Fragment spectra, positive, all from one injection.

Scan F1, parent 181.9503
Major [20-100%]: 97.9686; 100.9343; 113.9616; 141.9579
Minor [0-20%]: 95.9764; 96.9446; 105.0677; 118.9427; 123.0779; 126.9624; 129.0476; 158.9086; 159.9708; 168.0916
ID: Likely inorganic or metal-containing ion. This scan alone may not settle the call. (p = 0.78). It comes off at 8.5 min.

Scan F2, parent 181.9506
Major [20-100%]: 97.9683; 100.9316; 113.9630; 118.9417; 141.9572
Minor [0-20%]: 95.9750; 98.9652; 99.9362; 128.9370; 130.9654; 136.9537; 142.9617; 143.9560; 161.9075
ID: Likely inorganic or metal-containing ion. (p = 0.80). It comes off at 12.7 min.

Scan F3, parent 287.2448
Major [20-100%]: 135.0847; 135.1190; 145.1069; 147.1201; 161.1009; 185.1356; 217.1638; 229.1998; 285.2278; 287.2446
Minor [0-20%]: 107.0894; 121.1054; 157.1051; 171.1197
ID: Tentative composition C14H31N4O2+. The call may need more than this one scan. Much of the strong signal is not assigned to this ion. It comes off at 10.8 min.

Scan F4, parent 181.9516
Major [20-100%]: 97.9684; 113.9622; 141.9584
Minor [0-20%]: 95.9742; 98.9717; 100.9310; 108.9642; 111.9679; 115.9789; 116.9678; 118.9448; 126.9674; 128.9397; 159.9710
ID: Likely inorganic or metal-containing ion. (p = 0.80). It comes off at 13.0 min.

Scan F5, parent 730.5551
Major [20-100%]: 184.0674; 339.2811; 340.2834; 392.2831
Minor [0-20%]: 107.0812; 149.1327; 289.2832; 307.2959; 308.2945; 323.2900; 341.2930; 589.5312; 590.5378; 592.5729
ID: Small ions: 149.1327 C11H17+. It comes off at 10.7 min.

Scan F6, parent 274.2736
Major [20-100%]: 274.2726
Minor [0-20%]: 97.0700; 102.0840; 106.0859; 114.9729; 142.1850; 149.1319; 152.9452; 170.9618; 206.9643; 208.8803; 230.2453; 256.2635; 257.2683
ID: Tentative composition C16H36NO2+. It comes off at 10.0 min.

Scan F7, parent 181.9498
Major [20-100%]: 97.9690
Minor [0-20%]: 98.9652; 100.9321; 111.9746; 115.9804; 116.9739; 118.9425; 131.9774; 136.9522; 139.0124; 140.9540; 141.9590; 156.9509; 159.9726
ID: Likely inorganic or metal-containing ion. (p = 0.80). It comes off at 9.0 min.

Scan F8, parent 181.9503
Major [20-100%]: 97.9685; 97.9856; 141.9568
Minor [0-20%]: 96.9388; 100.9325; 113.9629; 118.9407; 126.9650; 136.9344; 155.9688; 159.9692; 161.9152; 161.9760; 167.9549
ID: Likely inorganic or metal-containing ion. This scan alone may not settle the call. (p = 0.78). It comes off at 13.1 min.

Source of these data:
Instrument: maXis
Sample: method: aqueous extract, maXis; run type: blank
Title: Human dataset
Tags: Human, Gastrointestinal tract
MassIVE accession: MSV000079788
